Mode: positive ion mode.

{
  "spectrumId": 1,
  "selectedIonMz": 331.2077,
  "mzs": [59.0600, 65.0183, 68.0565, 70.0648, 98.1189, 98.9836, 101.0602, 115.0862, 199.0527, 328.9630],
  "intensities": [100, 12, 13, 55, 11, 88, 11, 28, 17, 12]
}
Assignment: No confident formula. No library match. The spectrum may be mixed. Elutes at 214 s. CE 35.

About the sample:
Organism or sample type: Homo sapiens
Acquired on: Obitrap ID-X Tribrid
Method: HILIC, positive ESI, metabolomics
Clinical group: deceased body donor
Material: tibial bone
Time: 834 days post-mortem
Decomposition stage: Skeletonised
Dataset: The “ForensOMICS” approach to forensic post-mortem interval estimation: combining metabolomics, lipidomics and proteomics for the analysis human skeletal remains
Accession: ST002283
